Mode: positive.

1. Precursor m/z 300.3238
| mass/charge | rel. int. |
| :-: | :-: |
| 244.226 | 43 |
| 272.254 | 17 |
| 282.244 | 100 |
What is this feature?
Composition C19H42NO+; not identified further. A better scan would help confirm this. Much of the strong signal is not assigned to this ion. RT = 1272 s

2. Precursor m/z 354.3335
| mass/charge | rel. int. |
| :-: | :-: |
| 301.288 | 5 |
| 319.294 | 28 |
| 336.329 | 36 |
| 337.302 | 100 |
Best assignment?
Ion formula probably C22H44NO2+. A better scan would help confirm this. Much of the strong signal is not assigned to this ion. RT = 1267 s

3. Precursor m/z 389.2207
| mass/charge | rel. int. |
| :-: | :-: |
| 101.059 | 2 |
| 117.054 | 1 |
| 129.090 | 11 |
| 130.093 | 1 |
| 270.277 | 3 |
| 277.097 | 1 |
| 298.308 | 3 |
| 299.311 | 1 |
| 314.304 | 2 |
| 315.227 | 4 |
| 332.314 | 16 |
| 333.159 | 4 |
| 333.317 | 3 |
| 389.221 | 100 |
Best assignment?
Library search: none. Formula: undetermined. Precursor loses C4H8 to 333.159. Low-mass fragments fit 129.090 C7H13O2+, 117.054 C5H9O3+, 101.059 C5H9O2+. RT = 1275 s

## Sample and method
Species: Homo sapiens
Instrument: LTQ Orbitrap Velos
Preparation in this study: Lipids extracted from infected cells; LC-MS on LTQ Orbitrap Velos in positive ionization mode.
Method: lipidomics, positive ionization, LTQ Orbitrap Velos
Time: 0 h post-infection
Strain: 2B4
Material: cells
Dose: MOI 5
Treatment: mock infection
Title: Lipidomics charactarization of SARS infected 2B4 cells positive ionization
